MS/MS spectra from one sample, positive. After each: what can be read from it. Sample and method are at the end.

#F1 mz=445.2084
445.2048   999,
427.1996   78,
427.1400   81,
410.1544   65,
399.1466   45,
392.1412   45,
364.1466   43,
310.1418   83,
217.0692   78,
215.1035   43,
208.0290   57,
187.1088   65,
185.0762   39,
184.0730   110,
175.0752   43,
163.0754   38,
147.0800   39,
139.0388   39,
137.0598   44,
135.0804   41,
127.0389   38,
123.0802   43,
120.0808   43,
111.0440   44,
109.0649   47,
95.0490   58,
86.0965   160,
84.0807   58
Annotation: Small ions: 147.0800 C10H11O+, 139.0388 C7H7O3+, 137.0598 C8H9O2+, 135.0804 C9H11O+, 127.0389 C6H7O3+, 123.0802 C8H11O+, 120.0808 C8H10N+, 111.0440 C6H7O2+, 109.0649 C7H9O+, 95.0490 C6H7O+, 86.0965 C5H12N+, 84.0807 C5H10N+. Possible markers: 120.0808 (phenylalanine immonium), 84.0807 (lysine or pipecolate immonium). Formula candidates: C22H29N4O6+ (61% of fragment height). Eluted at 4.4 min.

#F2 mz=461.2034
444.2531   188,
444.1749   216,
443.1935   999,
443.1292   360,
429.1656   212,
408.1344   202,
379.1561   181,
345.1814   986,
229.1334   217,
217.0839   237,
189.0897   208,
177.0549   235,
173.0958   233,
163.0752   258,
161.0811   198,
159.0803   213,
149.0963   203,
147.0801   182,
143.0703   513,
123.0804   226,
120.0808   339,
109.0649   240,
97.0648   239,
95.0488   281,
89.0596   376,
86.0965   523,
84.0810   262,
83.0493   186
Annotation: Neutral losses: H2O to 443.1935. Formula candidates: C22H29N4O7+ (91% of fragment height). If right, neutral C22H28N4O7, [M+H]+. If C22H29N4O7+: fragments: 443.1935 C22H27N4O6+, 345.1814 C19H25N2O4+, 229.1334 C14H17N2O+, 177.0549 C10H9O3+, 173.0958 C12H13O+, 163.0752 C10H11O2+, 161.0811 C7H13O4+, 159.0803 C11H11O+, 149.0963 C10H13O+, 147.0801 C10H11O+, 143.0703 C7H11O3+, 123.0804 C8H11O+, 120.0808 C8H10N+, 109.0649 C7H9O+, 97.0648 C6H9O+, 95.0488 C6H7O+, 89.0596 C4H9O2+, 86.0965 C5H12N+, 84.0810 C5H10N+, 83.0493 C5H7O+. Eluted at 4.4 min.

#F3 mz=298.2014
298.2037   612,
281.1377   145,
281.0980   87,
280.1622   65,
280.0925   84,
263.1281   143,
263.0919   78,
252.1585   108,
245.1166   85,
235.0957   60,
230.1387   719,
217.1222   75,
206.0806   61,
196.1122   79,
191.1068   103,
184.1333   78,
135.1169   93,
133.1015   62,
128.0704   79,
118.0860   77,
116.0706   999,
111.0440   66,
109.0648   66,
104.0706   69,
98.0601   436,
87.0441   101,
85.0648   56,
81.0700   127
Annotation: Neutral losses: C2H6O to 252.1585, C5H8 to 230.1387. Small ions: 135.1169 C10H15+, 133.1015 C10H13+, 128.0704 C6H10NO2+, 118.0860 C5H12NO2+, 116.0706 C5H10NO2+, 111.0440 C6H7O2+, 109.0648 C7H9O+, 104.0706 C4H10NO2+, 98.0601 C5H8NO+, 87.0441 C4H7O2+, 85.0648 C5H9O+, 81.0700 C6H9+. Formula candidates: C16H28NO4+ (67% of fragment height). Eluted at 4.4 min.

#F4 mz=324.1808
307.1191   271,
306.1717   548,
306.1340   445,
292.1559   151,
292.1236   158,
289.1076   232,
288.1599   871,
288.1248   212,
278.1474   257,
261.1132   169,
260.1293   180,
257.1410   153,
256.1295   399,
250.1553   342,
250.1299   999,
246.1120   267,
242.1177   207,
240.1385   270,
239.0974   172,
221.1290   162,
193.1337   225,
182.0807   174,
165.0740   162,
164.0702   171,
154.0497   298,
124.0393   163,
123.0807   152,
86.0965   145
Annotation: Likely formula C17H25NO5 ([M+H]+, ion C17H26NO5+). Eluted at 4.4 min.

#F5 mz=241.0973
241.0966   999 <C14H13N2O2+ precursor>,
223.1319   68,
223.0863   856 <C14H11N2O+ loss of H2O>,
213.1022   32,
205.1219   38,
205.0860   23,
195.1021   32,
195.0902   29,
181.1212   23,
181.0874   27,
181.0730   58,
177.0910   45,
167.0703   82,
165.0908   29,
163.1117   174,
163.0755   29,
153.0910   35,
149.0961   34,
139.0755   23,
135.0805   32,
125.0597   48 <C7H9O2+ loss of C7H4N2>,
123.0803   28,
121.1011   29,
121.0647   25,
109.0648   30,
107.0855   41,
99.0440   35 <C5H7O2+ loss of C9H6N2>,
93.0698   24
Annotation: [M+H]+ of C14H12N2O2; a weak lead is O=C(O)CCc1nccc2c1[nH]c1ccccc12 or something close to it. Eluted at 4.4 min.
Chance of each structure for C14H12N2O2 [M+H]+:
- O=C(O)CCc1nccc2c1[nH]c1ccccc12, p=0.10
- not listed, p=0.90

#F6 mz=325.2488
325.2487   855 <C18H33N2O3+ precursor>,
307.1583   35,
307.1133   81,
289.1077   46,
261.1105   42,
257.1859   298 <C13H25N2O3+ loss of C5H8>,
233.1160   41,
199.1803   162 <C11H23N2O+ loss of C7H10O2>,
173.0960   45 <C12H13O+ loss of C6H20N2O2>,
164.0703   39,
163.1116   41 <C11H15O+ loss of C7H18N2O2>,
161.0959   37,
150.0774   926,
145.1009   40 <C11H13+ loss of C7H20N2O3>,
143.1178   101 <C7H15N2O+ loss of C11H18O2>,
135.0802   37,
131.1178   999 <C6H15N2O+ loss of C12H18O2>,
127.0753   173 <C7H11O2+ loss of C11H22N2O>,
123.0805   42 <C8H11O+>,
114.0914   943 <C6H12NO+>,
109.0648   118 <C7H9O+>,
107.0856   37,
99.0442   36,
95.0492   35,
85.0649   118 <C5H9O+>,
84.0809   60 <C5H10N+>,
83.0493   42 <C5H7O+>,
81.0700   91 <C6H9+>
Annotation: Best ion formula, uncertain: C18H33N2O3+. Eluted at 4.5 min.

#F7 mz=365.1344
365.1343   650 <C17H21N2O7+ precursor>,
347.1524   155,
347.1181   103,
333.1451   107,
333.1079   207 <C16H17N2O6+ loss of CH4O>,
329.1406   96,
323.1237   275 <C15H19N2O6+ loss of C2H2O>,
319.1199   63,
315.0972   106 <C16H15N2O5+ loss of CH6O2>,
305.1133   999 <C15H17N2O5+ loss of C2H4O2>,
301.1453   89,
301.1105   63,
291.0972   82 <C14H15N2O5+ loss of C3H6O2>,
287.1020   197 <C15H15N2O4+ loss of C2H6O3>,
283.1331   77,
273.1460   56,
263.1029   196 <C13H15N2O4+ loss of C4H6O3>,
259.1342   56,
259.1057   82,
245.0932   306,
241.1196   69,
227.1069   55 <C15H15O2+ loss of C2H6N2O5>,
203.1065   62 <C13H15O2+ loss of C4H6N2O5>,
173.0963   58 <C12H13O+ loss of C5H8N2O6>,
164.0704   62 <C9H10NO2+>,
109.0648   71 <C7H9O+>,
107.0854   55 <C8H11+>,
95.0491   65 <C6H7O+>
Annotation: Likely formula C17H20N2O7 ([M+H]+, ion C17H21N2O7+). Eluted at 4.5 min.

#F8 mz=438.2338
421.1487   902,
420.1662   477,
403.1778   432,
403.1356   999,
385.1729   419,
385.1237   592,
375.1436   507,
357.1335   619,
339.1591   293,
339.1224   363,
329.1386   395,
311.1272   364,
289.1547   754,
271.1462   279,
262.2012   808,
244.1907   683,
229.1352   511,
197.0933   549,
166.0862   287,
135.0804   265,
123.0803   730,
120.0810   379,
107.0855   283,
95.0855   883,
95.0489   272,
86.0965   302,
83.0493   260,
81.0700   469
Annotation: Neutral losses: C6H8O6 to 262.2012. Small ions: 166.0862 C9H12NO2+, 135.0804 C9H11O+, 123.0803 C8H11O+, 120.0810 C8H10N+, 107.0855 C8H11+, 95.0855 C7H11+, 95.0489 C6H7O+, 86.0965 C5H12N+, 83.0493 C5H7O+, 81.0700 C6H9+. Possible markers: 120.0810 (phenylalanine immonium), 86.0965 (leucine or isoleucine immonium). Eluted at 4.5 min.

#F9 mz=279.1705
279.1713   396 <C15H23N2O3+ precursor>,
261.1562   44,
261.1225   77,
261.0844   36,
247.1427   32,
247.1100   52,
243.0987   33,
233.1155   59,
219.1022   39,
215.1050   45,
201.0896   30,
191.1053   39,
187.1115   43 <C13H15O+ loss of C2H8N2O2>,
173.0958   51 <C12H13O+ loss of C3H10N2O2>,
166.0862   138 <C9H12NO2+ loss of C6H11NO>,
163.1117   42 <C11H15O+ loss of C4H8N2O2>,
159.0802   35,
151.0756   30,
149.0233   35,
145.1011   36,
125.0595   31,
120.0808   169 <C8H10N+ loss of C7H13NO3>,
109.0648   35,
107.0855   37,
99.0441   37,
97.1012   34,
93.0699   35,
86.0965   999 <C5H12N+ loss of C10H11NO3>
Annotation: [M+H]+ of C15H22N2O3; a weak lead is H-Leu-Phe-OH, CC(C)CC(N)C(=O)NC(Cc1ccccc1)C(=O)O or something close to it. Likely class: Carboxylic acids and derivatives. Eluted at 4.5 min.
Chance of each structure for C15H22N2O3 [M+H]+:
- H-Leu-Phe-OH, CC(C)CC(N)C(=O)NC(Cc1ccccc1)C(=O)O, p=0.26
- H-Ile-Phe, CCC(C)C(N)C(=O)NC(Cc1ccccc1)C(=O)O, p=0.07
- not listed, p=0.67

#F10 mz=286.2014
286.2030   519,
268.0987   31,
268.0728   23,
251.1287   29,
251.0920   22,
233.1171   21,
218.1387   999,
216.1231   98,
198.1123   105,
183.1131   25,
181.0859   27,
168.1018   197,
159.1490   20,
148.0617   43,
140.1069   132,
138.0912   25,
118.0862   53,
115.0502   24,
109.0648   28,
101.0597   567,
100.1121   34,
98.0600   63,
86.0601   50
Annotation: Neutral losses: C5H8 to 218.1387. Formula candidates: C15H28NO4+ (77% of fragment height). If C15H28NO4+: fragment formulas: 218.1387 C10H20NO4+, 216.1231 C10H18NO4+, 198.1123 C10H16NO3+, 168.1018 C9H14NO2+, 140.1069 C8H14NO+, 118.0862 C5H12NO2+, 101.0597 C5H9O2+, 98.0600 C5H8NO+, 86.0601 C4H8NO+. Eluted at 4.5 min.

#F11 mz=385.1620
385.1627   999 <C20H26NaO6+ precursor>,
368.1394   13,
367.1712   16,
367.1229   21,
350.1286   18,
349.1222   14,
299.1258   79 <C16H20NaO4+ loss of C4H6O2>,
273.1458   140 <C15H22NaO3+ loss of C5H4O3>,
253.0502   53,
241.0624   13,
229.1203   16 <C13H18NaO2+ loss of C7H8O4>,
215.1057   13 <C14H15O2+ loss of C6H11NaO4>,
208.0288   187,
173.0962   12 <C12H13O+>,
161.0963   13 <C11H13O+>,
152.0703   13,
151.0751   15 <C9H11O2+>,
149.0961   13 <C10H13O+>,
125.0595   13 <C7H9O2+>,
123.0806   15 <C8H11O+>,
121.1012   12,
109.0647   19 <C7H9O+>,
107.0856   14 <C8H11+>,
99.0441   16 <C5H7O2+>,
97.0648   13 <C6H9O+>,
95.0491   24 <C6H7O+>,
86.0964   15,
84.0808   17
Annotation: Likely formula C20H26O6 ([M+Na]+, ion C20H26NaO6+). Eluted at 4.5 min.

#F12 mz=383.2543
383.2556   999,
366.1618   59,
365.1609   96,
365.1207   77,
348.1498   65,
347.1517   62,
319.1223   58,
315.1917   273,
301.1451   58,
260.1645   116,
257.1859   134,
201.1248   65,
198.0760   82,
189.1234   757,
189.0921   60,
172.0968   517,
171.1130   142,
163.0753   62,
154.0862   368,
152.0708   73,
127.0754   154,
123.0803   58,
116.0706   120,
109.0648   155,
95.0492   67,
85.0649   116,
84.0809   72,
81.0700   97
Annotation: Neutral losses: C5H8 to 315.1917. Formula candidates: C20H35N2O5+ (81% of fragment height). If right, neutral C20H34N2O5, [M+H]+. If C20H35N2O5+: assigned ions: 315.1917 C15H27N2O5+, 257.1859 C13H25N2O3+, 198.0760 C9H12NO4+, 189.1234 C8H17N2O3+, 172.0968 C8H14NO3+, 171.1130 C8H15N2O2+, 163.0753 C10H11O2+, 154.0862 C8H12NO2+, 152.0708 C8H10NO2+, 127.0754 C7H11O2+, 123.0803 C8H11O+, 116.0706 C5H10NO2+, 109.0648 C7H9O+, 95.0492 C6H7O+, 85.0649 C5H9O+, 84.0809 C5H10N+, 81.0700 C6H9+. Eluted at 4.5 min.

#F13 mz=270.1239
270.1235   999 <C15H16N3O2+ precursor>,
253.1066   37,
252.1951   17,
252.1232   19,
241.9635   35,
238.1069   26,
235.0964   51,
224.1163   25,
224.0655   24,
207.1019   30,
196.0958   20,
195.0916   810 <C13H11N2+ loss of C2H5NO2>,
193.0855   22,
177.0659   116 <C9H9N2O2+ loss of C6H7N>,
141.0279   23,
139.1116   41,
138.0911   20,
132.0767   123 <C4H10N3O2+ loss of C11H6>,
131.0603   180 <C8H7N2+ loss of C7H9NO2>,
124.0757   19,
109.0648   20,
95.0490   19,
94.0651   68 <C6H8N+ loss of C9H8N2O2>,
92.0494   29,
90.0550   31
Annotation: [M+H]+ of C15H15N3O2; best candidate, uncertain: 2-(dianilinomethylideneamino)acetic acid, O=C(O)CN=C(Nc1ccccc1)Nc1ccccc1. Likely class: Benzene and substituted derivatives. Eluted at 4.5 min.
Chance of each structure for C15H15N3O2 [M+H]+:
- 2-(dianilinomethylideneamino)acetic acid, O=C(O)CN=C(Nc1ccccc1)Nc1ccccc1, p=0.64
- not listed, p=0.36

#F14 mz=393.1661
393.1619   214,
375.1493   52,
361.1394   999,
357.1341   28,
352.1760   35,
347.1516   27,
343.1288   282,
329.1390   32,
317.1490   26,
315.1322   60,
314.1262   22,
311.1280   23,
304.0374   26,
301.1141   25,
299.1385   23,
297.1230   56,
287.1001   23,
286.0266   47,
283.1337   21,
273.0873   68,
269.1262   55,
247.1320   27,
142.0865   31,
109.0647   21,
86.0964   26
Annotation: Neutral losses: CH4O to 361.1394. Formula candidates: C19H25N2O7+ (66% of fragment height). Eluted at 4.5 min.

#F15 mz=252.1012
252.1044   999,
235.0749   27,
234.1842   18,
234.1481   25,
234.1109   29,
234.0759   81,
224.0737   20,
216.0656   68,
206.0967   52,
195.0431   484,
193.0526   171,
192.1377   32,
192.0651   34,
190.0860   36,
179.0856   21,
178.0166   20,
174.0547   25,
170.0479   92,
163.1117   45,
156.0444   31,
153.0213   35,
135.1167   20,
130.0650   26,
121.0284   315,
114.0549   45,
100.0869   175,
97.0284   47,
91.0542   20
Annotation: Neutral losses: CH2O2 to 206.0967. Formula candidates: C8H18N3O4S+ (59% of fragment height). If right, neutral C8H17N3O4S, [M+H]+. If C8H18N3O4S+: assigned ions: 235.0749 C8H15N2O4S+, 206.0967 C7H16N3O2S+, 195.0431 C5H11N2O4S+, 193.0526 C7H13O4S+, 179.0856 C6H15N2O2S+, 178.0166 C5H8NO4S+, 170.0479 C4H12NO4S+, 153.0213 C4H9O4S+, 121.0284 C7H5O2+, 114.0549 C5H8NO2+, 100.0869 C4H10N3+, 97.0284 C5H5O2+, 91.0542 C7H7+. Eluted at 4.5 min.

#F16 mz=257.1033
257.1033   999 <C13H13N4O2+ precursor>,
239.1219   10,
214.0973   236 <C12H12N3O+ loss of HNCO>,
186.1024   409 <C11H12N3+ loss of C2HNO2>,
171.0788   12,
159.0915   13
Annotation: Likely Lumiflavin, Cc1cc2nc3c(O)nc(=O)nc-3n(C)c2cc1C (C13H12N4O2, [M+H]+). Likely class: Pteridines and derivatives. Eluted at 4.5 min.
Chance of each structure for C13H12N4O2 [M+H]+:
- Lumiflavin, Cc1cc2nc3c(O)nc(=O)nc-3n(C)c2cc1C, p=0.82
- not listed, p=0.18

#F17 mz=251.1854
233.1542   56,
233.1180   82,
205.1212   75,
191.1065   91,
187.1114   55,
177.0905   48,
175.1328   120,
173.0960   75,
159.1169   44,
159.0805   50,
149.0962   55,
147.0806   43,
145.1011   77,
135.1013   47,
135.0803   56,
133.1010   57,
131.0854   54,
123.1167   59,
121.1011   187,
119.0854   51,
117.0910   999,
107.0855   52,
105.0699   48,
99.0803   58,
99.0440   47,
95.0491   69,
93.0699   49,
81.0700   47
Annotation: Small ions: 117.0910 C6H13O2+. Formula candidates: C12H27O5+ (65% of fragment height). Eluted at 4.6 min.

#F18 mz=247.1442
247.1447   999 <C14H19N2O2+ precursor>,
245.1286   11,
230.1475   12,
229.1340   285 <C14H17N2O+ loss of H2O>,
229.0974   25,
211.1690   15,
205.0620   19,
201.1267   13,
201.0906   14 <C13H13O2+ loss of CH6N2>,
187.1236   132 <C12H15N2+ loss of C2H4O2>,
187.0748   12 <C12H11O2+ loss of C2H8N2>,
173.0954   17 <C12H13O+ loss of C2H6N2O>,
161.0956   10,
159.1167   14 <C12H15+ loss of C2H4N2O2>,
159.0802   15 <C11H11O+ loss of C3H8N2O>,
145.1011   15 <C11H13+ loss of C3H6N2O2>,
135.0803   12 <C9H11O+ loss of C5H8N2O>,
133.1010   10,
131.0854   14 <C10H11+ loss of C4H8N2O2>,
125.0961   72 <C8H13O+ loss of C6H6N2O>,
123.0804   13 <C8H11O+ loss of C6H8N2O>,
121.1015   10,
119.0858   10,
107.0855   10,
105.0698   14 <C8H9+ loss of C6H10N2O2>,
95.0854   11 <C7H11+ loss of C7H8N2O2>,
95.0481   12 <C6H7O+ loss of C8H12N2O>,
93.0698   11
Annotation: Best ion formula, uncertain: C14H19N2O2+. A better scan would help confirm this. Eluted at 4.6 min.

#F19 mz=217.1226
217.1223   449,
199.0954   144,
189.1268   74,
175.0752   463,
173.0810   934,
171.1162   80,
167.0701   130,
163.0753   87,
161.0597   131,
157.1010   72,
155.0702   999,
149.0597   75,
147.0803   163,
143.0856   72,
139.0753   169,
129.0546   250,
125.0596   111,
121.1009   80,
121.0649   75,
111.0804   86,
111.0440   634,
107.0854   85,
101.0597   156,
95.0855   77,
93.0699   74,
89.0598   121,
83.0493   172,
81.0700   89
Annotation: Best ion formula, uncertain: C14H17O2+. Possibly formed in the source. Eluted at 4.7 min.

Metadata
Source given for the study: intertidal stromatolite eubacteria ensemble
Mass spectrometer: Q Exactive
Preparation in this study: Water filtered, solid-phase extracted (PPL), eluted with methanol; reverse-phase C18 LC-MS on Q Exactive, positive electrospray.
Material: pool water (dissolved organic matter)
Site: S7
Method: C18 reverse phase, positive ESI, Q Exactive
Extract: methanol (100%)
Setting: stromatolite barrage pool
Dataset: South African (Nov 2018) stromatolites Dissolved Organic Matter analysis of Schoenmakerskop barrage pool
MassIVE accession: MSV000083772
